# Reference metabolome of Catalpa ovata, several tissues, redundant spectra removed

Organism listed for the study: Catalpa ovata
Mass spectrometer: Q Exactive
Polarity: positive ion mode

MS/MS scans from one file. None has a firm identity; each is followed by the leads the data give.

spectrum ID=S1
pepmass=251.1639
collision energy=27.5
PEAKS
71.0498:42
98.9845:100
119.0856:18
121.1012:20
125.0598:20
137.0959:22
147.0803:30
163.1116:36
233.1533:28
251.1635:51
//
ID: Precursor loses H2O to 233.1533. Assigned ions: 163.1116 C11H15O+, 147.0803 C10H11O+, 71.0498 C4H7O+. Ion C15H23O3+, likely [M+H]+ of C15H22O3; structure open.

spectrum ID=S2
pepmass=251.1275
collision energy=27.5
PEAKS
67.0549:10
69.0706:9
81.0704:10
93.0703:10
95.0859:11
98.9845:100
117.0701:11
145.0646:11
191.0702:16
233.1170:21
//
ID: Precursor loses H2O to 233.1170. Best ion formula, uncertain: C14H19O4+. The call may need more than this one scan. Much of the strong signal is not assigned to this ion.

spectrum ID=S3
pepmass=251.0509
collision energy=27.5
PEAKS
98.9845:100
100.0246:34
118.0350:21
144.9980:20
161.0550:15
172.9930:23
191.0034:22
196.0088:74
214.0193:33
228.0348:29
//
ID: Unknown.

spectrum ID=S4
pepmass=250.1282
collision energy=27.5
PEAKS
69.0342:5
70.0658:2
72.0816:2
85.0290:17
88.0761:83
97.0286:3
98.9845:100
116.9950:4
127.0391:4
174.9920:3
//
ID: Precursor loses C6H10O5 to 88.0761. Assigned ions: 88.0761 C4H10NO+, 85.0290 C4H5O2+, 69.0342 C4H5O+. Ion C10H20NO6+, likely [M+H]+ of C10H19NO6; structure open. Much of the strong signal is not assigned to this ion.

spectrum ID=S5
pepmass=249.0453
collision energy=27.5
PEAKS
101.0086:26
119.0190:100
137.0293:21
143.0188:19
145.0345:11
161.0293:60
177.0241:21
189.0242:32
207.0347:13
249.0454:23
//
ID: Precursor loses C2H2O to 207.0347, C2H4O2 to 189.0242.

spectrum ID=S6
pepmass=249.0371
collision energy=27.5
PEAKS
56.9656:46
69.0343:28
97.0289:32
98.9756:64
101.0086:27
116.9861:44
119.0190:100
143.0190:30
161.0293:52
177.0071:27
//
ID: Fragments with one fitting formula: 97.0289 C5H5O2+.

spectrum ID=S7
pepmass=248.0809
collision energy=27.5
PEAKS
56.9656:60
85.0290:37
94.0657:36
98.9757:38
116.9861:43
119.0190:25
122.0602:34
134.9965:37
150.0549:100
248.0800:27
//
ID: Likely calcium adduct ion: CaC8H18NO5+.

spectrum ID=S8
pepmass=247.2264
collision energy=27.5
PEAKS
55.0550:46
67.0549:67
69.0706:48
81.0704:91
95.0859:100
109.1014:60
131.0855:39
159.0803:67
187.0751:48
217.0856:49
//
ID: Assigned ions: 95.0859 C7H11+, 81.0704 C6H9+. Best ion formula, uncertain: C14H31O3+.
Possible structures for C14H30O3 [M+H]+ (probability): Hydroxycitronellal diethyl acetal, CCOC(CC(C)CCCC(C)(C)O)OCC 21%; none of these 79%

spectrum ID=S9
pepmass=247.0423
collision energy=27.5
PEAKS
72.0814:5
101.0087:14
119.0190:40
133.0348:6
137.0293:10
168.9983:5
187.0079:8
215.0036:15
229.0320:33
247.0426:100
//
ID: Precursor loses H2O to 229.0320. Assigned ions: 229.0320 C7H10NaO7+, 168.9983 C3H5O8+. Ion C7H12NaO8+, likely [M+Na]+ of C7H12O8; structure open.

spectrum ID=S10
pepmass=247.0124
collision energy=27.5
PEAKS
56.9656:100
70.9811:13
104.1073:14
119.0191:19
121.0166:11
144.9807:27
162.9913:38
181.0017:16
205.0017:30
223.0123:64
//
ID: Likely calcium adduct ion: CaC7H11O7+.

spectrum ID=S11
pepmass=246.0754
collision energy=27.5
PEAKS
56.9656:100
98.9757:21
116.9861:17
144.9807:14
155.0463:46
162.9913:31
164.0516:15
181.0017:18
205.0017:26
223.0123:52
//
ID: Not annotated.

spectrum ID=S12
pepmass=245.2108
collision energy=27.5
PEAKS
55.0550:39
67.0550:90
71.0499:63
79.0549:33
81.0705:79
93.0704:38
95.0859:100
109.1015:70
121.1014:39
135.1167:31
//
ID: No annotation.

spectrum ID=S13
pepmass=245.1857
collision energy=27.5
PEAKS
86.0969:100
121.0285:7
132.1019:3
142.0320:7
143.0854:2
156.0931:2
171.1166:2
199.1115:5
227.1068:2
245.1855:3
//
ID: Peaks explained: 121.0285 C7H5O2+, 86.0969 C5H12N+. Tentatively Leucylleucine, CC(C)CC(N)C(=O)NC(CC(C)C)C(=O)O or a related isomer (C12H24N2O3, [M+H]+).
Possible structures for C12H24N2O3 [M+H]+ (probability): Leucylleucine, CC(C)CC(N)C(=O)NC(CC(C)C)C(=O)O 39%; H-Leu-Ile-OH, CCC(C)C(NC(=O)C(N)CC(C)C)C(=O)O 15%; H-Ile-Leu-OH, CCC(C)C(N)C(=O)NC(CC(C)C)C(=O)O 6%; none of these 40%

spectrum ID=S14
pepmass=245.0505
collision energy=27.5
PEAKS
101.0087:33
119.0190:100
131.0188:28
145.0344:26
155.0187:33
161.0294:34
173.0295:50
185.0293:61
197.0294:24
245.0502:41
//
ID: Precursor loses C2H4O2 to 185.0293.

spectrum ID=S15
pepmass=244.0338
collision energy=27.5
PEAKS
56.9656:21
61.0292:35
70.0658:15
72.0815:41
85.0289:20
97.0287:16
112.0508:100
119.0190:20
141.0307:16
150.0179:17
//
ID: Fragments with one fitting formula: 97.0287 C5H5O2+, 85.0289 C4H5O2+.

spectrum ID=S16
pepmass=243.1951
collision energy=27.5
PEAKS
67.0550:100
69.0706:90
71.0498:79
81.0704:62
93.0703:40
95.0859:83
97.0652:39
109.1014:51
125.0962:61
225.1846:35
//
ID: Precursor loses H2O to 225.1846. Assigned ions: 95.0859 C7H11+, 71.0498 C4H7O+, 69.0706 C5H9+, 67.0550 C5H7+. Ion C14H27O3+, likely [M+H]+ of C14H26O3; structure open.

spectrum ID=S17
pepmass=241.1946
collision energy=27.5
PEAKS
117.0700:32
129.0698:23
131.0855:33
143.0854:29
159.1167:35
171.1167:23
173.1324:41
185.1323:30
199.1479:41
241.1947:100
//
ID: Precursor loses C3H6 to 199.1479, C4H8 to 185.1323, C5H8 to 173.1324. Main product ions: 199.1479 C15H19+, 173.1324 C13H17+. Ion C18H25+, likely [M+H-2H2O]+ of C18H28O2; structure open.
Possible structures (probability): 19 norandrosterone, CC12CCC3C4CCC(O)CC4CCC3C1CCC2=O as [M+H-2H2O]+ 25%; CC1=C2CCC3C4=C(CCC3C2CC1)CC(O)CC4 as [M+H-H2O]+ 8%; CC12CCC3C4=C(CCCC4)CCC3C1CCC2=O as [M+H-H2O]+ 3%; none of these 64%

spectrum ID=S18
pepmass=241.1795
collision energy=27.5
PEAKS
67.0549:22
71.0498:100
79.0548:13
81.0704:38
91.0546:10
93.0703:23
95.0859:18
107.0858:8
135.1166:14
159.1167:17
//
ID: Main product ions: 93.0703 C7H9+, 81.0704 C6H9+, 71.0498 C4H7O+, 67.0549 C5H7+. Ion C14H25O3+, likely [M+H]+ of C14H24O3; structure open.
Possible structures for C14H24O3 [M+H]+ (probability): methyl 12-methoxydodeca-9,11-dienoate, COC=CC=CCCCCCCCC(=O)OC 21%; none of these 79%

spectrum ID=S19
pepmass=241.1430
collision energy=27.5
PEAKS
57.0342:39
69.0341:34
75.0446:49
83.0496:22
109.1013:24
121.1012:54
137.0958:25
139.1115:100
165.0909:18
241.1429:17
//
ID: Precursor loses C5H8O4 to 109.1013. Main product ions: 139.1115 C9H15O+, 121.1012 C9H13+. Ion C13H21O4+, likely [M+H]+ of C13H20O4; structure open.
Possible structures for C13H20O4 [M+H]+ (probability): CC1=CC(=O)CC(C)(C)C1C(=O)C(O)C(C)O (in silico) 12%; CC1=CC(=O)CC(C)(C)C12OC(C)C(O)C2O 5%; none of these 83%

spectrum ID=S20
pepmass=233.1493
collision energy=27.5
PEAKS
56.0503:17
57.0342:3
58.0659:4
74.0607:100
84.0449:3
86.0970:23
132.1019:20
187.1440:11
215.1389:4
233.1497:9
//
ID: Precursor loses CH2O2 to 187.1440. Assigned ions: 132.1019 C6H14NO2+, 86.0970 C5H12N+, 74.0607 C3H8NO+, 56.0503 C3H6N+. Ion C10H21N2O4+, likely [M+H]+ of C10H20N2O4; structure open. Likely class: Carboxylic acids and derivatives.
Possible structures for C10H20N2O4 [M+H]+ (probability): Threonylleucine, CC(C)CC(NC(=O)C(N)C(C)O)C(=O)O 30%; Thr-Ile, CCC(C)C(NC(=O)C(N)C(C)O)C(=O)O 10%; none of these 60%

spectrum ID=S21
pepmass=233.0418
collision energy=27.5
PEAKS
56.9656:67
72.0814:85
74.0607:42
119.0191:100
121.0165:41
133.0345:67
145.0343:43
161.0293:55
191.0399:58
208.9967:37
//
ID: No confident match or formula.

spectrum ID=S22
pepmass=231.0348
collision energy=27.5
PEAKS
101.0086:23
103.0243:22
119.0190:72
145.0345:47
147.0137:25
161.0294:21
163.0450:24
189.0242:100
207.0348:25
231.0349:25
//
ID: Precursor loses C2H2O to 189.0242, C3H2O3 to 145.0345.

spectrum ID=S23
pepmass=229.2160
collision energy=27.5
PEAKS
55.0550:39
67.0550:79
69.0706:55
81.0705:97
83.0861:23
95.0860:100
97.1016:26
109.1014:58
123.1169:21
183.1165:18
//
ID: Peaks explained: 109.1014 C8H13+, 95.0860 C7H11+, 81.0705 C6H9+, 67.0550 C5H7+. Ion C14H29O2+, likely [M+H]+ of C14H28O2; structure open.
Possible structures for C14H28O2 [M+H]+ (probability): 14-hydroxytetradecan-2-one, CC(=O)CCCCCCCCCCCCO 13%; none of these 87%

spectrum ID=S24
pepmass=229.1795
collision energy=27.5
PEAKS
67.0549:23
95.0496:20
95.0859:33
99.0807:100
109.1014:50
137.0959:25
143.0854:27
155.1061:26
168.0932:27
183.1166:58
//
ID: Fragments with one fitting formula: 109.1014 C8H13+, 99.0807 C6H11O+, 95.0859 C7H11+.

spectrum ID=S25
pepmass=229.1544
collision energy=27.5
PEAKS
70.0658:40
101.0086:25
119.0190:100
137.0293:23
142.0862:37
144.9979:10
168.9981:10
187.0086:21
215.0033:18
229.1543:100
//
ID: Best ion formula, uncertain: C11H21N2O3+. The call may need more than this one scan. Much of the strong signal is not assigned to this ion.

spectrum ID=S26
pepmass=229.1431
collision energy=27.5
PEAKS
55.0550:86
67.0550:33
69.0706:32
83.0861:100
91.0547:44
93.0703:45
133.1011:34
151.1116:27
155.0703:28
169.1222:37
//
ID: Precursor loses C2H4O2 to 169.1222, C6H10O4 to 83.0861. Assigned ions: 169.1222 C10H17O2+, 133.1011 C10H13+, 93.0703 C7H9+, 91.0547 C7H7+, 83.0861 C6H11+, 55.0550 C4H7+. Ion C12H21O4+, likely [M+H]+ of C12H20O4; structure open.

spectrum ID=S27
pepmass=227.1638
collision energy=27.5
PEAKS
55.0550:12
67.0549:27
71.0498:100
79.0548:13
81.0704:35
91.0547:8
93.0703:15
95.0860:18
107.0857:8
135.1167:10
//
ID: Fragment formulas: 81.0704 C6H9+, 71.0498 C4H7O+, 67.0549 C5H7+. A weak lead: FA 12:2;O methyl ester, C13H22O3, [M+H]+.

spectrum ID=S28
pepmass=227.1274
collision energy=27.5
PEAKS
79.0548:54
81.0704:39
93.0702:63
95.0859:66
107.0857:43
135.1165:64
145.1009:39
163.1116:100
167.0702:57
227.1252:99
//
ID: Precursor loses CH2O2 + H2O to 163.1116, C5H8O4 to 95.0859, C6H10O4 to 81.0704. Fragments with one fitting formula: 163.1116 C11H15O+, 135.1165 C10H15+, 107.0857 C8H11+, 95.0859 C7H11+, 93.0702 C7H9+.

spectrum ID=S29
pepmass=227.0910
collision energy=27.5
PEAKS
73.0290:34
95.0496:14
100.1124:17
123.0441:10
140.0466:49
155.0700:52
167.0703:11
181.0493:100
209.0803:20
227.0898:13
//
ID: Precursor loses H2O to 209.0803, C2H6O to 181.0493, C2H4O2 to 167.0703, C5H8O4 to 95.0496. Main product ions: 209.0803 C11H13O4+, 181.0493 C9H9O4+, 155.0700 C8H11O3+, 73.0290 C3H5O2+. [M+H]+ of C11H14O5; best candidate, uncertain: COc1cc(C(=O)CCO)cc(OC)c1O. Likely class: Organooxygen compounds.
Possible structures for C11H14O5 [M+H]+ (probability): COc1cc(C(=O)CCO)cc(OC)c1O 66%; none of these 34%

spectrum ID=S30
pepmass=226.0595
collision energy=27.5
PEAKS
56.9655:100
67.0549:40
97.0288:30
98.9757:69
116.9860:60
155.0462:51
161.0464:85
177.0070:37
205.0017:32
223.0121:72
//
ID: Fragments with one fitting formula: 97.0288 C5H5O2+.

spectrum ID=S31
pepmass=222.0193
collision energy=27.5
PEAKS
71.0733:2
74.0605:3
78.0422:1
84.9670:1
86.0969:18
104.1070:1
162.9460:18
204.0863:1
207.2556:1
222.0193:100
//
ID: Precursor loses C3H9N to 162.9460. Fragments: 162.9460 C2H4KO4S+, 86.0969 C5H12N+, 74.0605 C3H8NO+. [M+K]+ of C5H13NO4S, probably choline sulfate, C[N+](C)(C)CCOS(=O)(=O)[O-].
Possible structures for C5H13NO4S [M+K]+ (probability): choline sulfate, C[N+](C)(C)CCOS(=O)(=O)[O-] 73%; none of these 27%

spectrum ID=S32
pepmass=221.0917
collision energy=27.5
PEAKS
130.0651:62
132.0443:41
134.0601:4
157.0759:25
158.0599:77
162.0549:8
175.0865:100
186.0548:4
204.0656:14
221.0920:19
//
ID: Precursor loses NH3 to 204.0656, CH2O2 to 175.0865, CH2O2 + H2O to 157.0759. Peaks explained: 175.0865 C10H11N2O+, 158.0599 C10H8NO+, 130.0651 C9H8N+. [M+H]+ of C11H12N2O3; best candidate, uncertain: Oxindolylalanine, NC(CC1C(=O)Nc2ccccc21)C(=O)O. Likely class: Indoles and derivatives.
Possible structures for C11H12N2O3 [M+H]+ (probability): Oxindolylalanine, NC(CC1C(=O)Nc2ccccc21)C(=O)O 64%; O=C(O)C1CC2c3ccccc3NOC2N1 4%; 2-(3-amino-2-oxo-3,4-dihydro-1H-quinolin-4-yl)acetic acid, NC1C(=O)Nc2ccccc2C1CC(=O)O 4%; O=C(O)C1CC2(O)c3ccccc3NC2N1 3%; none of these 25%

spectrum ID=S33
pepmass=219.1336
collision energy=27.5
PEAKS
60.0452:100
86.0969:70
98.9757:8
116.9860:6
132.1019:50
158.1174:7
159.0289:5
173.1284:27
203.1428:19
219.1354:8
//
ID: Precursor loses CH2O2 to 173.1284. Main product ions: 173.1284 C8H17N2O2+, 132.1019 C6H14NO2+, 86.0969 C5H12N+, 60.0452 C2H6NO+. Tentatively Serylleucine, CC(C)CC(NC(=O)C(N)CO)C(=O)O or a related isomer (C9H18N2O4, [M+H]+). Likely class: Carboxylic acids and derivatives.
Possible structures for C9H18N2O4 [M+H]+ (probability): Serylleucine, CC(C)CC(NC(=O)C(N)CO)C(=O)O 63%; Ser-Ile, CCC(C)C(NC(=O)C(N)CO)C(=O)O 5%; none of these 32%

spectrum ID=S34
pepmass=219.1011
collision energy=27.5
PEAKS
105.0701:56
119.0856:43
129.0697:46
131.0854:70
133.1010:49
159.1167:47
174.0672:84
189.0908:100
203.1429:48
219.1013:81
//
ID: Precursor loses CH2O to 189.0908, C3H2O3 to 133.1010. Best ion formula, uncertain: C13H15O3+. The call may need more than this one scan.
